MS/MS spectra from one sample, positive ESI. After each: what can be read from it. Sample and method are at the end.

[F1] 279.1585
149.0233 (999)(C8H5O3+ (loss of C8H18O)) 279.1577 (117)(precursor)
Annotation: Ion C16H23O4+, likely [M+H]+ of C16H22O4; structure open. Likely class: Benzene and substituted derivatives. tR 1804 s.
Possible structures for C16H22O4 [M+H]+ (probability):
  Dibutyl phthalate, CCCCOC(=O)c1ccccc1C(=O)OCCCC (27%)
  Diisobutyl phthalate, CC(C)COC(=O)c1ccccc1C(=O)OCC(C)C (7%)
  Octyl hydrogen phthalate, CCCCCCCCOC(=O)c1ccccc1C(=O)O (7%)
  something else (59%)

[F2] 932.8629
549.5744 (106) 551.6341 (32) 575.6327 (48) 577.6481 (289) 579.6230 (75) 603.6847 (278) 605.6584 (464)(C42H85O+) 607.6849 (49) 631.7449 (391) 633.7148 (999) 659.7290 (380) 661.7534 (297) 687.7648 (35) 916.0336 (194)
Annotation: Tentative composition C59H114NO6+. Likely class: Glycerolipids. tR 1771 s.

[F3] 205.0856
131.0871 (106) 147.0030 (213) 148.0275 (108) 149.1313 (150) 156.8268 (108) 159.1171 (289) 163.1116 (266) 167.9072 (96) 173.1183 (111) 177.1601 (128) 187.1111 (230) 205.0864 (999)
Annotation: Tentative composition C12H13O3+. This scan alone may not settle the call. tR 1781 s.

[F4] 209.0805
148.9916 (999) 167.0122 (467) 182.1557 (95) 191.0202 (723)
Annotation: Ion formula C11H13O4+; adduct and structure open. This scan alone may not settle the call. Much of the strong signal is not assigned to this ion. tR 1828 s.

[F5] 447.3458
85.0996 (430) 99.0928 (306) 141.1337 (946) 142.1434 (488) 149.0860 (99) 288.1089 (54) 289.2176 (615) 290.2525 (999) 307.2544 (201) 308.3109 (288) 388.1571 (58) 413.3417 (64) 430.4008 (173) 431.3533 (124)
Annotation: Tentative composition C28H47O4+. Much of the strong signal is not assigned to this ion. tR 1782 s.

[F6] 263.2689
104.9922 (161) 132.1384 (999)(C7H18NO+ (loss of C7H17NO)) 245.1528 (35) 245.2267 (37)
Annotation: Tentative composition C14H35N2O2+. tR 1796 s.

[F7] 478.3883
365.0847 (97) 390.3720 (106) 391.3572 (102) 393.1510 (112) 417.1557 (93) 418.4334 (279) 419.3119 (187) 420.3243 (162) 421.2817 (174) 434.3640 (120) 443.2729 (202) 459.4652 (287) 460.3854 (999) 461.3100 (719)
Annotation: Tentative composition C29H52NO4+. Much of the strong signal is not assigned to this ion. tR 1790 s.

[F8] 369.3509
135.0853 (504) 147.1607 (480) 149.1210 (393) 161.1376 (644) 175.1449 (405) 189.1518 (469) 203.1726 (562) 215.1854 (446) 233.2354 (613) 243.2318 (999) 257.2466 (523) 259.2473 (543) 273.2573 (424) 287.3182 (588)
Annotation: Ion formula C27H45+; adduct and structure open. This scan alone may not settle the call. Much of the strong signal is not assigned to this ion. tR 1823 s.

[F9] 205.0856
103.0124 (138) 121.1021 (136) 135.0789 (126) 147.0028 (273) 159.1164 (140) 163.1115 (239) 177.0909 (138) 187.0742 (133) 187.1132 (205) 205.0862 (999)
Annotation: Tentative composition C12H13O3+. This scan alone may not settle the call. tR 1804 s.

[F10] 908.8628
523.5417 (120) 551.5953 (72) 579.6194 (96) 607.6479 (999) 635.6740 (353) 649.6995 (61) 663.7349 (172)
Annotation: Ion formula C57H114NO6+; adduct and structure open. This scan alone may not settle the call. tR 1821 s.

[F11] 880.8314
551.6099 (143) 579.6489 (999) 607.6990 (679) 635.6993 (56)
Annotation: Tentative composition C55H110NO6+. tR 1772 s.

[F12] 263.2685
104.9922 (267) 132.1384 (999)(C7H18NO+ (loss of C7H17NO)) 245.2262 (39)
Annotation: Tentative composition C14H35N2O2+. tR 1835 s.

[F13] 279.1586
149.0234 (999)(C8H5O3+ (loss of C8H18O)) 225.7769 (31) 279.1560 (134)(precursor)
Annotation: Ion C16H23O4+, likely [M+H]+ of C16H22O4; structure open. Likely class: Benzene and substituted derivatives. tR 1826 s.
Possible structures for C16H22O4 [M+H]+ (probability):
  Dibutyl phthalate, CCCCOC(=O)c1ccccc1C(=O)OCCCC (28%)
  Diisobutyl phthalate, CC(C)COC(=O)c1ccccc1C(=O)OCC(C)C (8%)
  Octyl hydrogen phthalate, CCCCCCCCOC(=O)c1ccccc1C(=O)O (7%)
  something else (57%)

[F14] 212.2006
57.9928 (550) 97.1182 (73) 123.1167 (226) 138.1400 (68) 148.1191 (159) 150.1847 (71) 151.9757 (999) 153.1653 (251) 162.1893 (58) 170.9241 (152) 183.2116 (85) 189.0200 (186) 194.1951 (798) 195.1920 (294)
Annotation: Tentative composition C13H26NO+. Much of the strong signal is not assigned to this ion. tR 1798 s.

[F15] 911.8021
577.5192 (30)(C37H69O4+) 579.5352 (20)(C37H71O4+) 599.5013 (33)(C37H68NaO4+) 601.5175 (18) 605.5511 (125)(C39H73O4+) 606.5546 (36) 607.5663 (70)(C39H75O4+) 608.5696 (19) 627.5325 (133)(C39H72NaO4+) 628.5363 (39) 629.5488 (61) 633.5821 (55)(C41H77O4+) 655.5645 (58)(C41H76NaO4+) 911.8048 (999)(precursor)
Annotation: Ion C57H108NaO6+, likely [M+Na]+ of C57H108O6; structure open. Likely class: Glycerolipids. tR 1767 s.

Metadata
Species: Homo sapiens
MS platform: LTQ Orbitrap Velos
Preparation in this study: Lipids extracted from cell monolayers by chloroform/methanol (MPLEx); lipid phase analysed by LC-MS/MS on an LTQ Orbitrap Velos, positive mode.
This injection: treatment: mock infection (no virus); method: lipidomics LC-MS/MS positive mode, LTQ Orbitrap Velos; extract: chloroform/methanol lipid phase (MPLEx); material: hepatocarcinoma cell line cells; time: 24 h
Data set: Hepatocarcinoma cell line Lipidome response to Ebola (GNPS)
